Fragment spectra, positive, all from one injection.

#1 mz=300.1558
major [40-100%] at m/z 84.0454 [C4H6NO+] / 86.0974 [C5H12N+] / 132.1018 [C6H14NO2+].
moderate [10-40%] at m/z 96.0452 [C5H6NO+] / 141.0655 [C6H9N2O2+] / 143.1156 / 144.1020 [C7H14NO2+] / 169.0597 / 189.1222.
minor [0-10%] at m/z 70.0661 [C4H8N+] / 113.0692 / 127.0900 / 152.0699 / 159.1101 / 171.1101 / 201.1255 / 236.1385 / 251.9835 / 254.1534 / 268.0121 / 282.0649 / 282.1455.
Interpretation: Ion C13H22N3O5+, likely [M+H]+ of C13H21N3O5; structure open. It comes off at 358 s.
Possible structures for C13H21N3O5 [M+H]+ (probability): CC(C)CC(NC(=O)CNC(=O)C1CCC(=O)N1)C(=O)O (in silico): 15%; something else: 85%

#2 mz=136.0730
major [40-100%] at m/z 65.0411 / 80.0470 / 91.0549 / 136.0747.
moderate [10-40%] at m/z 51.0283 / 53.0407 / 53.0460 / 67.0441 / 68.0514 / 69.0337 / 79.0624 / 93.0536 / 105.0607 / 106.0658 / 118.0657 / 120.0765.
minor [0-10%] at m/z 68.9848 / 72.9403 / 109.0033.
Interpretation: By mass alone: 93.0536 C3H9O3+. It comes off at 361 s.

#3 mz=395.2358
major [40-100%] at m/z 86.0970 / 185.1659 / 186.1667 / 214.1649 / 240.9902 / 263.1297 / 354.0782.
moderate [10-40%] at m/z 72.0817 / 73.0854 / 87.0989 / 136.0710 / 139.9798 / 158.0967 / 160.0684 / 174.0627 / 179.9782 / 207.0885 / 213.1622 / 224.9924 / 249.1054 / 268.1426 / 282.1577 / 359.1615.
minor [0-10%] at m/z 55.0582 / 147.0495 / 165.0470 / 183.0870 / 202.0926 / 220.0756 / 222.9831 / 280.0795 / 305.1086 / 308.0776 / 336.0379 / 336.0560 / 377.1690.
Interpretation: By mass alone: 158.0967 C11H12N+, 86.0970 C5H12N+, 72.0817 C4H10N+. Commonly read as 86.0970 (leucine or isoleucine immonium), though other structures fit. It comes off at 360 s.

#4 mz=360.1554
major [40-100%] at m/z 158.0933 [C6H12N3O2+].
moderate [10-40%] at m/z 70.0675 / 72.0827 / 86.0958 [C5H12N+] / 126.0829 / 130.0485 / 139.0519 / 143.0710 [C7H11O3+] / 167.0785 / 168.0780 / 174.0635 / 185.0560 [C7H9N2O4+] / 213.1211 / 217.1364 / 229.1412 / 314.1273 [C17H18N2O4+•] / 342.1317.
minor [0-10%] at m/z 132.0926 / 136.9357 / 151.1229 [C9H15N2+] / 152.0568 / 156.0743 / 170.0995 / 173.0632 / 183.0964 / 184.1080 [C8H14N3O2+] / 185.1112 / 199.0843 / 204.1339 / 213.1064 / 215.1405 / 240.1221 [C12H18NO4+] / 314.1010 [C17H16NO5+ loss of CH6N2] / 316.1578 / 342.1838 / 343.1073.
Interpretation: Tentative composition C18H22N3O5+. It comes off at 356 s.

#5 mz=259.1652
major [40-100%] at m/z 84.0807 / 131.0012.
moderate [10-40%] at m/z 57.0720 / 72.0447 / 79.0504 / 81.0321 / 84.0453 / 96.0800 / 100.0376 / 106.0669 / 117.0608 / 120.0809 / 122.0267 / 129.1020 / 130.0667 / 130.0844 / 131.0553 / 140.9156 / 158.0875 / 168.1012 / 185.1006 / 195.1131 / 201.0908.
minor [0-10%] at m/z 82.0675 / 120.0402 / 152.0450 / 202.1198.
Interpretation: Tentative composition C12H23N2O4+. It comes off at 364 s.

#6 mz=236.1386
major [40-100%] at m/z 77.0388 [C6H5+] / 149.0590.
moderate [10-40%] at m/z 56.9443 / 71.0595 [C3H7N2+] / 72.9355 / 91.0548 [C7H7+] / 93.0680 / 103.0543 [C8H7+] / 107.0486 [C7H7O+] / 148.0766 [C9H10NO+ loss of C3H8N2O] / 236.1413 [C12H18N3O2+ precursor].
minor [0-10%] at m/z 51.0249 / 55.0174 [C3H3O+] / 55.9334 / 65.0405 / 78.0434 / 79.0543 [C6H7+] / 80.0452 / 81.0319 / 106.0677 / 115.9524 / 119.0586 / 121.0553 / 121.0658 [C8H9O+] / 121.9891.
Interpretation: Tentative composition C12H18N3O2+. It comes off at 360 s.

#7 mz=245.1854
major [40-100%] at m/z 86.0975 [C5H12N+].
moderate [10-40%] at m/z 69.0719 / 79.0555 [C6H7+] / 80.0523 / 96.0451 [C5H6NO+] / 103.0546 [C8H7+] / 104.0583 / 108.0452 [C6H6NO+] / 122.0964 [C8H12N+] / 150.0906 [C9H12NO+ loss of C3H13NO2].
minor [0-10%] at m/z 53.0419 / 55.0570 / 56.0525 / 57.0601 / 68.0509 / 77.0400 / 78.0425 / 97.0481 / 107.0493 [C7H7O+] / 131.0491 / 132.0525 / 132.1020.
Interpretation: Tentative composition C12H25N2O3+. Likely class: Carboxylic acids and derivatives. May be an in-source fragment. It comes off at 362 s.

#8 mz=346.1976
major [40-100%] at m/z 187.1079 [C8H15N2O3+].
moderate [10-40%] at m/z 72.0827 / 86.0988 / 127.0880 / 142.0859 [C7H12NO2+] / 169.0985 [C8H13N2O2+].
minor [0-10%] at m/z 55.0577 / 70.0293 / 82.0684 / 88.0394 [C3H6NO2+] / 96.0828 / 121.0649 / 122.0670 / 124.0749 / 128.0745 / 132.1021 [C6H14NO2+] / 152.0738 / 170.0794 / 184.0812 [C5H14NO6+] / 201.0994 / 211.1188 / 215.0990 / 241.1510 / 328.1283.
Interpretation: Tentatively Asp-Val-Leu, CC(C)CC(NC(=O)C(NC(=O)C(N)CC(=O)O)C(C)C)C(=O)O or a related isomer (C15H27N3O6, [M+H]+). Likely class: Polypeptides. It comes off at 356 s.
Possible structures for C15H27N3O6 [M+H]+ (probability): Asp-Val-Leu, CC(C)CC(NC(=O)C(NC(=O)C(N)CC(=O)O)C(C)C)C(=O)O: 17%; Asp-Val-Ile, CCC(C)C(NC(=O)C(NC(=O)C(N)CC(=O)O)C(C)C)C(=O)O: 8%; something else: 75%

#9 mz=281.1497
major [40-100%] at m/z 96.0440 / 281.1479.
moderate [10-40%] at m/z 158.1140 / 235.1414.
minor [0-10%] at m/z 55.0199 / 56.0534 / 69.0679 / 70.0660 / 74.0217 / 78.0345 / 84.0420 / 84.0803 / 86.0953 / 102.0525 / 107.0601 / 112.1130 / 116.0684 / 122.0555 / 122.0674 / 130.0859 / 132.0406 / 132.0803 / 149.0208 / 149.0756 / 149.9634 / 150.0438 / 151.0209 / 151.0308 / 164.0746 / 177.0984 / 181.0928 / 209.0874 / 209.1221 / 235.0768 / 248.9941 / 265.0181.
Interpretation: Ion C14H21N2O4+, likely [M+H]+ of C14H20N2O4; structure open. It comes off at 357 s.

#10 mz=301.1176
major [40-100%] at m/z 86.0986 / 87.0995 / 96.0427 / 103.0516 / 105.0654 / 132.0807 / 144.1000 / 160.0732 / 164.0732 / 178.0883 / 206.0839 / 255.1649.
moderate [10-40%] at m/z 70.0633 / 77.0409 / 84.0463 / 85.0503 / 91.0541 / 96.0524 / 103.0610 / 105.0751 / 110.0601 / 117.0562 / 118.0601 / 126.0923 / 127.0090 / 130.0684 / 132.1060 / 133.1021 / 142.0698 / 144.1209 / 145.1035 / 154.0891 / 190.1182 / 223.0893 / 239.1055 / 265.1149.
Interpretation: By mass alone: 133.1021 C10H13+, 132.0807 C9H10N+, 126.0923 C7H12NO+, 105.0654 C3H9N2O2+, 91.0541 C7H7+. Commonly read as 91.0541 (benzyl or tropylium), though other structures fit. It comes off at 361 s.

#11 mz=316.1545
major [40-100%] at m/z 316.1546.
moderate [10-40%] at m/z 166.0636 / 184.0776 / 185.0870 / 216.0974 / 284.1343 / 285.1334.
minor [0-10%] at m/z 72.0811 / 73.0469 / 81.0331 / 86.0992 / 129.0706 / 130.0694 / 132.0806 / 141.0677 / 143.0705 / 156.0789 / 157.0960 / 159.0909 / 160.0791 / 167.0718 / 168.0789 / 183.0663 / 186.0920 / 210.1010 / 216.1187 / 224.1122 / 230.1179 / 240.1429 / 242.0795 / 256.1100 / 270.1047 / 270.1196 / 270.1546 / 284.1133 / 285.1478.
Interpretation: The ion is C18H22NO4+. This scan alone may not settle the call. It comes off at 365 s.

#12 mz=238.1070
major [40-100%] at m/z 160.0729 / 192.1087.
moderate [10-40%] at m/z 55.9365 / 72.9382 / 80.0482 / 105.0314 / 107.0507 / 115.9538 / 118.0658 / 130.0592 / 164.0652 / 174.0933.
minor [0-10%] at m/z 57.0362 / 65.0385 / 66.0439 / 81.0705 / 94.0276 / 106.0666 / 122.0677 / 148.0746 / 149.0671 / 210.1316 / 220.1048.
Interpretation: By mass alone: 118.0658 C8H8N+, 81.0705 C6H9+. It comes off at 358 s.

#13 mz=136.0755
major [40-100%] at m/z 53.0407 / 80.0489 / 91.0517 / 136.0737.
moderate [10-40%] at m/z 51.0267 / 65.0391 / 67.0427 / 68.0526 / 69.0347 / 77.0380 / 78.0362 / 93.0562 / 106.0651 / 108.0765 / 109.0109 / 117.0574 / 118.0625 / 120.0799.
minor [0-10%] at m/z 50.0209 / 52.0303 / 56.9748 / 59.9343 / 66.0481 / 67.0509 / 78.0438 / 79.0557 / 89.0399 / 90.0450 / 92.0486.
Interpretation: Precursor loses CH2O to 106.0651. By mass alone: 106.0651 C7H8N+, 69.0347 C4H5O+, 65.0391 C5H5+. It comes off at 365 s.

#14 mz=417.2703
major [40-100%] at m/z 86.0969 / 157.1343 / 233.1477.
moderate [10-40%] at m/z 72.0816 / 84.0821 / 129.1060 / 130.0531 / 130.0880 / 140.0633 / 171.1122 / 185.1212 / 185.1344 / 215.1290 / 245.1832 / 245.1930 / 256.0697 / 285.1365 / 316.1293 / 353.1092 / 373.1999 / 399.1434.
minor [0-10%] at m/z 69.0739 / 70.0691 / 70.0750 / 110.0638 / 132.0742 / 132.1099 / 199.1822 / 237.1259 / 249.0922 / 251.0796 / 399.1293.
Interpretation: By mass alone: 157.1343 C8H17N2O+, 86.0969 C5H12N+, 72.0816 C4H10N+. Commonly read as 86.0969 (leucine or isoleucine immonium), though other structures fit. It comes off at 364 s.

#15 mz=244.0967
major [40-100%] at m/z 79.0564 / 96.0459 / 103.0554 [C8H7+].
moderate [10-40%] at m/z 77.0406 / 107.0504 [C7H7O+] / 131.0496 [C9H7O+] / 244.0965 [C14H14NO3+ precursor].
minor [0-10%] at m/z 51.0269 / 68.0519 / 91.0554 / 93.0708 / 105.0714 / 149.0612.
Interpretation: The ion is C14H14NO3+. This scan alone may not settle the call. It comes off at 361 s.

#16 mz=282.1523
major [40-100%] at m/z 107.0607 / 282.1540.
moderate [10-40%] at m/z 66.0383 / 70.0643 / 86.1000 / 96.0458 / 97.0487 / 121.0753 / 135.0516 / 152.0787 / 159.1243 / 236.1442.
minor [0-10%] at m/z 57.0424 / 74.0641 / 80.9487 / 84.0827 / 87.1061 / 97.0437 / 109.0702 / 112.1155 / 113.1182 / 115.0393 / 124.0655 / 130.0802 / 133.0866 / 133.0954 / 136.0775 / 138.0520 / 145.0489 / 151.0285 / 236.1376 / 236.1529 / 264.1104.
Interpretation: Tentative composition C14H21N2O4+. What was isolated is the M+1 isotope of that ion. It comes off at 360 s.

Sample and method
Source given for the study: vinegar
Acquired on: Agilent 5977B,  TripleTOF5600
Run details: material: commercial vinegar
Project: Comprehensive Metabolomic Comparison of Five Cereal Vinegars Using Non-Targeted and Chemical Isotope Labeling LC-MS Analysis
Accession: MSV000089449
